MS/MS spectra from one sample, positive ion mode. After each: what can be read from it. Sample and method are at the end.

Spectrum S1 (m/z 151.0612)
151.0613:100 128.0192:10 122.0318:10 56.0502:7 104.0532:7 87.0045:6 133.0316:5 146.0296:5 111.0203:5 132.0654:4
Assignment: Tentative composition C6H7N4O+. This spectrum alone may not be enough to confirm it. The spectrum may be mixed. Eluted at 6.8 min. Energy setting: 30.

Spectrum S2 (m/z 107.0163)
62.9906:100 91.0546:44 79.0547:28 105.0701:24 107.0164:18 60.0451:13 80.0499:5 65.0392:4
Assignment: No formula scored well. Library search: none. The spectrum may be mixed. Eluted at 6.8 min. Energy setting: 30.

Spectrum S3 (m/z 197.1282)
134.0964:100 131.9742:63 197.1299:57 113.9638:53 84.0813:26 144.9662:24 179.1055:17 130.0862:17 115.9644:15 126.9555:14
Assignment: Ion C10H17N2O2+, likely [M+NH4]+ of C10H13NO2; structure open. Eluted at 6.9 min. Energy setting: 30.

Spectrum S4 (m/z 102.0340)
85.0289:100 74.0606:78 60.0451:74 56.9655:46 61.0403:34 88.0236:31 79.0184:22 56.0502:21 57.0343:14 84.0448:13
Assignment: No formula scored well. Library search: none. The spectrum may be mixed. Eluted at 6.9 min. Energy setting: 30.

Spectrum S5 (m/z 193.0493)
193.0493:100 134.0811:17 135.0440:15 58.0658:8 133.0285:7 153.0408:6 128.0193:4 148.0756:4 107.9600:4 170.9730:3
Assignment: Neutral losses: C2H4O2 to 133.0285. No formula scored well. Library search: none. Eluted at 6.8 min. Energy setting: 30.

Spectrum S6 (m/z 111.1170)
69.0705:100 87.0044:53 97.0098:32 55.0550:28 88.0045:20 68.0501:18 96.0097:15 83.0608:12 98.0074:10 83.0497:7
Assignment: Tentative composition C8H15+. The spectrum may be mixed. Eluted at 6.8 min. Energy setting: 30.

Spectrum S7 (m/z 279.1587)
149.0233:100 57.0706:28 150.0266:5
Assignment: [M+H]+ of C16H22O4; a weak lead is Dibutyl phthalate, CCCCOC(=O)c1ccccc1C(=O)OCCCC or something close to it. Class: Benzene and substituted derivatives. Confidence 0.55. Eluted at 6.8 min. Energy setting: 30.
Ranked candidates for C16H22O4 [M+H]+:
- Dibutyl phthalate, CCCCOC(=O)c1ccccc1C(=O)OCCCC, p=0.55
- Diisobutyl phthalate, CC(C)COC(=O)c1ccccc1C(=O)OCC(C)C, p=0.11
- something else, p=0.34
Assigned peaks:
- 57.0706 = C4H9+
- 149.0233 = C8H5O3+

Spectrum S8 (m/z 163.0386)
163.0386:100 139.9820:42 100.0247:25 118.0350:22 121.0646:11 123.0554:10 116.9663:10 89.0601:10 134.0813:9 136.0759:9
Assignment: Low-mass fragments fit 89.0601 C4H9O2+. Often a marker: 89.0601 (polyethylene glycol unit); isomers are possible. No formula scored well. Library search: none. The spectrum may be mixed. Eluted at 6.8 min. Energy setting: 30.

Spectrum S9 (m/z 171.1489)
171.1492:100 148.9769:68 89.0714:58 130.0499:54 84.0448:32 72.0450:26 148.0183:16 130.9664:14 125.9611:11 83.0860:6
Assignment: Tentative composition C9H19N2O+. Eluted at 6.7 min. Energy setting: 30.

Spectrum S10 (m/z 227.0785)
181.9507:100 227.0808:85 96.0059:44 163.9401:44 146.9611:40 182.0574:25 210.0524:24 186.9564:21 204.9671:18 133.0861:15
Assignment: Tentative composition C11H12N2NaO2+. This ion alone may not settle the call. Eluted at 6.7 min. Energy setting: 30.

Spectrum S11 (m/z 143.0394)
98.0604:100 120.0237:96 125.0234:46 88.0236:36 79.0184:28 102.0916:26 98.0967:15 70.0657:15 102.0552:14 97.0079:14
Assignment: Low-mass fragments fit 98.0604 C5H8NO+, 70.0657 C4H8N+. No formula scored well. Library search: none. The spectrum may be mixed. Eluted at 6.8 min. Energy setting: 30.

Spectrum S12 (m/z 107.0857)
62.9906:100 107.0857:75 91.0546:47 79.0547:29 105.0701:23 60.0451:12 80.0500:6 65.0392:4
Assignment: The ion is C8H11+. The spectrum may be mixed. Eluted at 6.8 min. Energy setting: 30.

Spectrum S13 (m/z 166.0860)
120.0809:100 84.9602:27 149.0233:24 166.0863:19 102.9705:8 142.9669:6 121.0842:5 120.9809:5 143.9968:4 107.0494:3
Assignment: Likely Phenylalanine, NC(Cc1ccccc1)C(=O)O (C9H11NO2, [M+H]+). Confidence 0.86. Eluted at 6.8 min. Energy setting: 30.
Ranked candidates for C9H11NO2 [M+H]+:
- Phenylalanine, NC(Cc1ccccc1)C(=O)O, p=0.86
- something else, p=0.14
Assigned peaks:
- 120.0809 = C8H10N+ phenylalanine immonium
- 166.0863 = C9H12NO2+ precursor

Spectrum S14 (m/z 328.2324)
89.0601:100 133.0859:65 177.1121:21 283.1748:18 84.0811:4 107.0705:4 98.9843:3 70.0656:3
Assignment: Tentative composition C14H34NO7+. Confidence 0.67. Eluted at 6.9 min. Energy setting: 30.
Ranked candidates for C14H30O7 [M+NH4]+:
- CCOCCOCCOCCOCCOCCOCCO, p=0.51
- something else, p=0.49
Assigned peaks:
- 89.0601 = C4H9O2+
- 133.0859 = C6H13O3+
- 177.1121 = C8H17O4+
- 283.1748 = C12H27O7+

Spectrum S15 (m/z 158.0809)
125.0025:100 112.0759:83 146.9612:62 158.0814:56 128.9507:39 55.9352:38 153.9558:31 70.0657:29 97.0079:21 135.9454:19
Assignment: The ion is C7H12NO3+. The spectrum may be mixed. Eluted at 6.8 min. Energy setting: 30.

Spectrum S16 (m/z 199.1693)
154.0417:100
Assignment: Tentative composition C12H23O2+. Much of the strong signal is not assigned to this ion. The spectrum may be mixed. Eluted at 6.8 min. Energy setting: 30.

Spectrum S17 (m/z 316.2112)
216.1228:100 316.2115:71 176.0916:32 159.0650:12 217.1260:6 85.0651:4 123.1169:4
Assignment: Tentatively COC(=O)CCC(=O)OCCN1C(C)(C)CC(O)CC1(C)C (C16H29NO5, [M+H]+). Confidence 0.65. Eluted at 6.9 min. Energy setting: 30.
Ranked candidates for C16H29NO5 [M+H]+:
- COC(=O)CCC(=O)OCCN1C(C)(C)CC(O)CC1(C)C, p=0.65
- C=C(CC(=O)OC)OOCCN1C(C)(C)CC(O)CC1(C)C, p=0.06
- COC(=O)CCC(=O)OCCN1C(C)(C)CCC(O)C1(C)C, p=0.03
- something else, p=0.26
Assigned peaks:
- 159.0650 = C7H11O4+
- 176.0916 = C7H14NO4+
- 216.1228 = C10H18NO4+
- 316.2115 = C16H30NO5+ precursor

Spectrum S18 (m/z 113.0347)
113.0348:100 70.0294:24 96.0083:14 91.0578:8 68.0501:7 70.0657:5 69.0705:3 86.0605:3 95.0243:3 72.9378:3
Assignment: Tentatively Uracil, O=c1cc[nH]c(=O)[nH]1 (C4H4N2O2, [M+H]+). Confidence 0.56. Eluted at 6.8 min. Energy setting: 30.
Ranked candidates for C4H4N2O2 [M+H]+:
- Uracil, O=c1cc[nH]c(=O)[nH]1, p=0.56
- something else, p=0.44
Assigned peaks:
- 70.0294 = C3H4NO+
- 95.0243 = C4H3N2O+
- 96.0083 = C4H2NO2+
- 113.0348 = C4H5N2O2+ precursor

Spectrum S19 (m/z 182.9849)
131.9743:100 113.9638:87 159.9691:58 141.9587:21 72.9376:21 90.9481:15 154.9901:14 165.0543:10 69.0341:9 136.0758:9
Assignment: Likely inorganic or metal-containing ion. Confidence 0.80. Eluted at 6.7 min. Energy setting: 30.

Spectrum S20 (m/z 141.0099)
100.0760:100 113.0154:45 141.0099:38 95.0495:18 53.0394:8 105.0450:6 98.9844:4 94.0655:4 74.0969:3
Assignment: Tentative composition C7H6ClO+. This spectrum alone may not be enough to confirm it. Much of the strong signal is not assigned to this ion. Eluted at 6.8 min. Energy setting: 30.

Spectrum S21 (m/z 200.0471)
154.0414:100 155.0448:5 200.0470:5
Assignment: Likely Fenclonine, NC(Cc1ccc(Cl)cc1)C(=O)O (C9H10ClNO2, [M+H]+). Class: Carboxylic acids and derivatives. Confidence 0.86. Eluted at 6.7 min. Energy setting: 30.
Ranked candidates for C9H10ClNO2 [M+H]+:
- Fenclonine, NC(Cc1ccc(Cl)cc1)C(=O)O, p=0.86
- something else, p=0.14
Assigned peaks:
- 154.0414 = C8H9ClN+
- 200.0470 = C9H11ClNO2+ precursor

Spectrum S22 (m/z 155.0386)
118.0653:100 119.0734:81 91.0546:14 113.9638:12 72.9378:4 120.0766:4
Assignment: Low-mass fragments fit 91.0546 C7H7+. No formula scored well. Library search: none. The spectrum may be mixed. Eluted at 6.8 min. Energy setting: 30.

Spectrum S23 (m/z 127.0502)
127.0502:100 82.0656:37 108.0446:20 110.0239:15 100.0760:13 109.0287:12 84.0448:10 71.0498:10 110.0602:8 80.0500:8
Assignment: Ion C5H7N2O2+, likely [M+H]+ of C5H6N2O2; structure open. The spectrum may be mixed. Eluted at 6.8 min. Energy setting: 30.

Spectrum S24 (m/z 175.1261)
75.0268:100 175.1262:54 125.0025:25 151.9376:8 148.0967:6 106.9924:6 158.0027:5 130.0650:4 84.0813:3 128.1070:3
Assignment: Ion C8H19N2S+, likely [M+H]+ of C8H18N2S; structure open. Confidence 0.70. Eluted at 6.9 min. Energy setting: 30.
Ranked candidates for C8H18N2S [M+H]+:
- N-(2-methylsulfanylethyl)piperidin-4-amine, CSCCNC1CCNCC1, p=0.39
- something else, p=0.61
Assigned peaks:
- 75.0268 = C3H7S+
- 175.1262 = C8H19N2S+ precursor

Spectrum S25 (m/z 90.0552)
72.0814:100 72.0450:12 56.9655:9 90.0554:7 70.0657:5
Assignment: The ion is C3H8NO2+. Much of the strong signal is not assigned to this ion. The spectrum may be mixed. Eluted at 6.8 min. Energy setting: 30.

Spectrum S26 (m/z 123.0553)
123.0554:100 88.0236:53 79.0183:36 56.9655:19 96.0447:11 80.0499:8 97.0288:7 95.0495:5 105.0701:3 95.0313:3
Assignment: Ion C6H7N2O+, likely [M+H]+ of C6H6N2O; structure open. Eluted at 6.9 min. Energy setting: 30.

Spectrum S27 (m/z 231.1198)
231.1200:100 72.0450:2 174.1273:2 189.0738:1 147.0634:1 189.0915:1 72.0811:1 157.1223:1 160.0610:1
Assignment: The ion is C9H20NaO5+. This ion alone may not settle the call. Eluted at 6.7 min. Energy setting: 30.

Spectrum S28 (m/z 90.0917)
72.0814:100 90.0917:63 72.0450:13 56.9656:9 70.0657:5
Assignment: Likely Dimethylethanolamine, CN(C)CCO (C4H11NO, [M+H]+). Class: Organonitrogen compounds. Confidence 0.76. The spectrum may be mixed. Eluted at 6.8 min. Energy setting: 30.
Ranked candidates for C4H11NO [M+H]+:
- Dimethylethanolamine, CN(C)CCO, p=0.76
- something else, p=0.24
Assigned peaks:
- 72.0814 = C4H10N+
- 90.0917 = C4H12NO+ precursor

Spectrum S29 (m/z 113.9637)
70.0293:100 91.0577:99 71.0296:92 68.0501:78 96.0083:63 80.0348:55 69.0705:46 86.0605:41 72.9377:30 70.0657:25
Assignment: No formula scored well. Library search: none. The spectrum may be mixed. Eluted at 6.7 min. Energy setting: 30.

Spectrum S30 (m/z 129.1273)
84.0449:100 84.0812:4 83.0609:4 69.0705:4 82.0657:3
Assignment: Tentative composition C8H17O+. This ion alone may not settle the call. Much of the strong signal is not assigned to this ion. The spectrum may be mixed. Eluted at 6.9 min. Energy setting: 30.

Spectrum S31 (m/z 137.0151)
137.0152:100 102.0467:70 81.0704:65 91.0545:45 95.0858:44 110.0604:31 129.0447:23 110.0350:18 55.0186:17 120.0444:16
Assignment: The ion is C8H6Cl+. This ion alone may not settle the call. The spectrum may be mixed. Eluted at 6.8 min. Energy setting: 30.

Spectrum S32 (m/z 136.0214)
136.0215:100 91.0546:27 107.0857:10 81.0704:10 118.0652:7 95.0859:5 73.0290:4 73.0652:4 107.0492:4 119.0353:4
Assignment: Tentative composition C7H6NS+. This spectrum alone may not be enough to confirm it. The spectrum may be mixed. Eluted at 6.9 min. Energy setting: 30.

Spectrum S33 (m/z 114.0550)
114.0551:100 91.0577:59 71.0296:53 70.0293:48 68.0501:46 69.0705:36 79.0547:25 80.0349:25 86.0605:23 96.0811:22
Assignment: Ion C5H8NO2+, likely [M+H]+ of C5H7NO2; structure open. The spectrum may be mixed. Eluted at 6.8 min. Energy setting: 30.

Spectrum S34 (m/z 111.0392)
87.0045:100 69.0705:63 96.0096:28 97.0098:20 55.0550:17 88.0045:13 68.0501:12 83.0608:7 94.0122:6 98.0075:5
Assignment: No formula scored well. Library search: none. The spectrum may be mixed. Eluted at 6.9 min. Energy setting: 30.

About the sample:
Species: Mus musculus
Instrument: Thermo Q Exactive Orbitrap
Treatment: unilateral ischemia-reperfusion (UIR)
Material: kidney
Method: positive mode
Time: day 21 after surgery
Strain: C57BL/6
Data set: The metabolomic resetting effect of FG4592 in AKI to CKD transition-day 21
